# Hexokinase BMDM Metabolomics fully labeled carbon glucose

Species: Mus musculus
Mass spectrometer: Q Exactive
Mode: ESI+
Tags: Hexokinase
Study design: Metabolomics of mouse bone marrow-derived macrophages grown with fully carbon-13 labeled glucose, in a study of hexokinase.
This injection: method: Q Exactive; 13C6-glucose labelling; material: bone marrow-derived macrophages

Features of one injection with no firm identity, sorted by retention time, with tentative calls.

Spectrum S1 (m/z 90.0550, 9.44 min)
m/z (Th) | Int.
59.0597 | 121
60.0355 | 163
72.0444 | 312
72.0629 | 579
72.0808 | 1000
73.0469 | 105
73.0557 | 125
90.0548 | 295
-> C3H8NO2+; most likely C3H7NO2 as [M+H]+. No structure assigned.

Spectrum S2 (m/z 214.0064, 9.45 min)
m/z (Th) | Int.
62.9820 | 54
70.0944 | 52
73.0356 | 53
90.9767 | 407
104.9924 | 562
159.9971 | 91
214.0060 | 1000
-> Reads as salt cluster ion (C5H7NO4Na3+).

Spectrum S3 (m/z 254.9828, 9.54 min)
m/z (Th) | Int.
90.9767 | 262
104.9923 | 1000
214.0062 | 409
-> Reads as salt cluster ion (C5H7O6Na4+).

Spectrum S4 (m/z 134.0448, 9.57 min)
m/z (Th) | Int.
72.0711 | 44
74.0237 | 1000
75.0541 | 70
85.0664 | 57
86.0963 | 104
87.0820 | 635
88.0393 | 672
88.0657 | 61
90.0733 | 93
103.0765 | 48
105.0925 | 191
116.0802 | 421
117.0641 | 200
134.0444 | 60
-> [M+H]+ of C4H7NO4, probably Aspartic acid, NC(CC(=O)O)C(=O)O. Class: Carboxylic acids and derivatives.
Possible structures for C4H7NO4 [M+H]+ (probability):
  Aspartic acid, NC(CC(=O)O)C(=O)O 88%
  not listed 12%
Fragment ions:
  74.0237: C2H4NO2+
  88.0393: C3H6NO2+
  134.0444: C4H8NO4+ precursor

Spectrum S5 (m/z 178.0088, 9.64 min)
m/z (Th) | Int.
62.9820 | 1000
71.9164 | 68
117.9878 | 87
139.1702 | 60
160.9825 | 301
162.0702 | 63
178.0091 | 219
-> Likely inorganic or metal-containing ion.

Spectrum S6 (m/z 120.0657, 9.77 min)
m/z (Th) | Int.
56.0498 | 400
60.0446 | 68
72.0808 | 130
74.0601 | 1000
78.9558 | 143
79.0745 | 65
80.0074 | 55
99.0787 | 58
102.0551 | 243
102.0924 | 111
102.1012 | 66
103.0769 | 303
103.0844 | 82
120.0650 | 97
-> [M+H]+ of C4H9NO3; best candidate, uncertain: threonine, CC(O)C(N)C(=O)O.
Possible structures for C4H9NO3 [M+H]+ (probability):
  threonine, CC(O)C(N)C(=O)O 51%
  3-amino-3-hydroxy-2-methylpropanoic acid, CC(C(=O)O)C(N)O 9%
  Homoserine, NC(CCO)C(=O)O 6%
  N-(1,1-dihydroxypropan-2-yl)formamide, CC(NC=O)C(O)O 3%
  O=C(O)CNCCO 3%
  not listed 28%
Fragment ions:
  56.0498: C3H6N+
  60.0446: C2H6NO+
  74.0601: C3H8NO+
  102.0551: C4H8NO2+
  120.0650: C4H10NO3+ precursor

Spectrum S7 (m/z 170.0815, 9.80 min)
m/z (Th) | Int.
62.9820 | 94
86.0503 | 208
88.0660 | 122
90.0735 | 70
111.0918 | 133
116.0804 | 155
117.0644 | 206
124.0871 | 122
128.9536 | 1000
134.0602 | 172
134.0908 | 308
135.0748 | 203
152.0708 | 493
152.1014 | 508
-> Best ion formula, uncertain: C8H12NO3+. Some main peaks are unassigned, so the spectrum may be mixed.

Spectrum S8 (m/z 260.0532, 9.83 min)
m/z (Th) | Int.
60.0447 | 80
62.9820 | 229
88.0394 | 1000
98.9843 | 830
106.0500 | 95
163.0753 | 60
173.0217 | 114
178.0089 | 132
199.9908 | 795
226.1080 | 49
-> [M+H]+ of C6H14NO8P, probably glycero-3-phosphoserine, NC(COP(=O)(O)OCC(O)CO)C(=O)O. Class: Glycerophospholipids.
Possible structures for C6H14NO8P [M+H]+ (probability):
  glycero-3-phosphoserine, NC(COP(=O)(O)OCC(O)CO)C(=O)O 72%
  NC(COP(=O)(O)OC(CO)CO)C(=O)O 6%
  not listed 22%
Fragment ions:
  60.0447: C2H6NO+
  88.0394: C3H6NO2+
  98.9843: H4O4P+
  106.0500: C3H8NO3+
  173.0217: C3H10O6P+

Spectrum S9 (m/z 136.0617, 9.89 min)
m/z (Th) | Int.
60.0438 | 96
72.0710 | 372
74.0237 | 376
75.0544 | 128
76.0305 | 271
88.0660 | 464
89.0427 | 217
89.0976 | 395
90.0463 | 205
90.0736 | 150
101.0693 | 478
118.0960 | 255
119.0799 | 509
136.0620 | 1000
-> Best ion formula, uncertain: C5H6N5+. Some main peaks are unassigned, so the spectrum may be mixed.

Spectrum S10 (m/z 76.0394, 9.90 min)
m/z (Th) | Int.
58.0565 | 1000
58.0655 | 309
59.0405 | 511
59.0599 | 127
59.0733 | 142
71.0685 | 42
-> Composition C2H6NO2+; not identified further. Some main peaks are unassigned, so the spectrum may be mixed.

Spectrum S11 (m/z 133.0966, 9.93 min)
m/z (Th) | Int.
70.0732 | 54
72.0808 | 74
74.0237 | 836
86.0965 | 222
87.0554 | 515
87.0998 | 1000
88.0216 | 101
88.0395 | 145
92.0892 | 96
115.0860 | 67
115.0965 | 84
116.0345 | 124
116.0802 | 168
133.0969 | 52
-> C5H13N2O2+; most likely C5H12N2O2 as [M+H]+. No structure assigned.

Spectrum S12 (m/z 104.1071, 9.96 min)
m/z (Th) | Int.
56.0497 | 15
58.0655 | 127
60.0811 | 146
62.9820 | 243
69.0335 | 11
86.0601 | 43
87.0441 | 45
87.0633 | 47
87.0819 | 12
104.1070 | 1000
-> Composition C5H14NO+; not identified further.

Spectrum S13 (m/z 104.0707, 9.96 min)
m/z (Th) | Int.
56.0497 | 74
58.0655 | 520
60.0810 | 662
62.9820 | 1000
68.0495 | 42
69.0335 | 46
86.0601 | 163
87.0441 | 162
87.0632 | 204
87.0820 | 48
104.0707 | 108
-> C4H10NO2+; most likely C4H9NO2 as [M+H]+. No structure assigned.
Possible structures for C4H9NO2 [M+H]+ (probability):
  gamma-Aminobutyric acid, NCCCC(=O)O 27%
  2-aminobutyric acid, CCC(N)C(=O)O 3%
  not listed 70%
Fragment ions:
  56.0497: C3H6N+
  58.0655: C3H8N+
  60.0810: C3H10N+
  68.0495: C4H6N+
  69.0335: C4H5O+
  86.0601: C4H8NO+
  87.0441: C4H7O2+
  104.0707: C4H10NO2+ precursor

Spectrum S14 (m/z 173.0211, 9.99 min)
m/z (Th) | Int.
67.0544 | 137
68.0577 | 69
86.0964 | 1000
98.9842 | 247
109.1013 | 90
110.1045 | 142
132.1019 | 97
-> No annotation.

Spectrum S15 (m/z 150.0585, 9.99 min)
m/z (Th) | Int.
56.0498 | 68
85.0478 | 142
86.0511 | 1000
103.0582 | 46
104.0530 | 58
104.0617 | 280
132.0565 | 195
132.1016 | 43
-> Best ion formula, uncertain: C5H12NO2S+. Some main peaks are unassigned, so the spectrum may be mixed.

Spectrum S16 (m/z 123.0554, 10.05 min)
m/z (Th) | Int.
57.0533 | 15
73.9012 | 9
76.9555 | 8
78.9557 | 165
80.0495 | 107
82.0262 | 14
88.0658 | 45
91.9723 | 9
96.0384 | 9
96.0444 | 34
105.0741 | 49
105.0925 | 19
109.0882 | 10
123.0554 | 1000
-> Composition C6H7N2O+; not identified further.

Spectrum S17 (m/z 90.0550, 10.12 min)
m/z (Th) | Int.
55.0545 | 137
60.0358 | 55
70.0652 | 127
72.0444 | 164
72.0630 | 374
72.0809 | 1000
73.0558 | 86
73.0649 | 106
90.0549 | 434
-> C3H8NO2+; most likely C3H7NO2 as [M+H]+. No structure assigned.

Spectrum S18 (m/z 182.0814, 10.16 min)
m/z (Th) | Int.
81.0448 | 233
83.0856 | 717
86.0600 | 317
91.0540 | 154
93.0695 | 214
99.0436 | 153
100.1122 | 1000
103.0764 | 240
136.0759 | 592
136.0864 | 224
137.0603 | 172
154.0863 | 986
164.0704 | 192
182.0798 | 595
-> Composition C9H12NO3+; not identified further.
Possible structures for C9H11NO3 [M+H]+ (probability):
  Tyrosine, NC(Cc1ccc(O)cc1)C(=O)O 15%
  CC12C(=O)N=C(O)C1C1CCC2O1 5%
  not listed 80%
Fragment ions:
  83.0856: C6H11+
  86.0600: C4H8NO+
  91.0540: C7H7+
  93.0695: C7H9+
  99.0436: C5H7O2+
  136.0759: C8H10NO+
  137.0603: C8H9O2+
  154.0863: C8H12NO2+
  164.0704: C9H10NO2+
  182.0798: C9H12NO3+ precursor

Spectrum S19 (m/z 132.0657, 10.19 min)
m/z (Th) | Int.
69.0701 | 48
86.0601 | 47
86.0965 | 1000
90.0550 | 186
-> Composition C5H10NO3+; not identified further. Some main peaks are unassigned, so the spectrum may be mixed.

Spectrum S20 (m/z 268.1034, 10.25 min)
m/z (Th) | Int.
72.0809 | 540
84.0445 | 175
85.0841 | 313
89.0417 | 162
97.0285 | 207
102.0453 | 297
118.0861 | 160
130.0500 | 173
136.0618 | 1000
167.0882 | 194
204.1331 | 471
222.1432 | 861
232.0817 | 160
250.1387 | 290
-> Composition C10H14N5O4+; not identified further. This scan alone may not settle the call.

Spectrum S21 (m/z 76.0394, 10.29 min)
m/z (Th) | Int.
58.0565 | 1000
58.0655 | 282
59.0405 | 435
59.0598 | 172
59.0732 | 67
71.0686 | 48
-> Composition C2H6NO2+; not identified further. Some main peaks are unassigned, so the spectrum may be mixed.

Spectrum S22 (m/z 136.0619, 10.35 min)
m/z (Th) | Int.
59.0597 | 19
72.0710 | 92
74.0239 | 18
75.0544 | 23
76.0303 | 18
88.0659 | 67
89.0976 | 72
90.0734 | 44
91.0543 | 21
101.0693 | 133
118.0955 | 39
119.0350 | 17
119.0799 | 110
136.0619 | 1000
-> Best ion formula, uncertain: C5H6N5+.

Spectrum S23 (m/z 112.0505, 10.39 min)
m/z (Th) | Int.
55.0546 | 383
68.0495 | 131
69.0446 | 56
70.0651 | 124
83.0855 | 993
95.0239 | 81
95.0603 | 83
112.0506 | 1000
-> C4H6N3O+; most likely C4H5N3O as [M+H]+. No structure assigned.

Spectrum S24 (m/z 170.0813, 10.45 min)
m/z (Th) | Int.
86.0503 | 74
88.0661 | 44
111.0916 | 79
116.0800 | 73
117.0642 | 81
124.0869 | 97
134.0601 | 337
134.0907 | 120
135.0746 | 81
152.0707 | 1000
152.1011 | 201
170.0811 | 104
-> C8H12NO3+; most likely C8H11NO3 as [M+H]+. No structure assigned.
Possible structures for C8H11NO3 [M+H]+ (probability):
  pyridoxine, Cc1ncc(CO)c(CO)c1O 33%
  Norepinephrine, NCC(O)c1ccc(O)c(O)c1 8%
  2,5-bis(hydroxymethyl)-4-methylpyridin-3-ol, Cc1c(CO)cnc(CO)c1O 3%
  not listed 56%
Fragment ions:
  134.0601: C8H8NO+
  152.0707: C8H10NO2+
  170.0811: C8H12NO3+ precursor

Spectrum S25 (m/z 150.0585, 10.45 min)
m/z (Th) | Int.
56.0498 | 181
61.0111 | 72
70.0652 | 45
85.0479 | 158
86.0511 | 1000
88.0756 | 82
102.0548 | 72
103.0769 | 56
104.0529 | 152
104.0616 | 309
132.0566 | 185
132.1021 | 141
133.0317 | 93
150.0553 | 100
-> Best ion formula, uncertain: C5H12NO2S+. Some main peaks are unassigned, so the spectrum may be mixed.

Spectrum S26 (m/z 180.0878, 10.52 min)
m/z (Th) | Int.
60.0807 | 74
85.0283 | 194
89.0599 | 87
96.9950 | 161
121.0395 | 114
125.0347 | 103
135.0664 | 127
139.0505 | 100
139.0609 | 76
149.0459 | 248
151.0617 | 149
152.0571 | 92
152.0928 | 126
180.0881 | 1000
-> Best ion formula, uncertain: C7H10N5O+. This scan alone may not settle the call.

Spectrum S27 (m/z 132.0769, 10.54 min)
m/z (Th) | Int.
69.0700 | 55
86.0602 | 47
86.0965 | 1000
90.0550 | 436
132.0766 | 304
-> Composition C4H10N3O2+; not identified further. Some main peaks are unassigned, so the spectrum may be mixed.

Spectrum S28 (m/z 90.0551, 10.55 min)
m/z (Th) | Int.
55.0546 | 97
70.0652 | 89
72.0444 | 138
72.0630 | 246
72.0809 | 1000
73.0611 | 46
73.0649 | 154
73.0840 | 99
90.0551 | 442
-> Composition C3H8NO2+; not identified further. Possibly formed in the source.

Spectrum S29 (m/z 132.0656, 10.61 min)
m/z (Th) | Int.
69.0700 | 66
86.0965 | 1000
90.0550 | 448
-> C5H10NO3+; most likely C5H9NO3 as [M+H]+. No structure assigned. Some main peaks are unassigned, so the spectrum may be mixed.
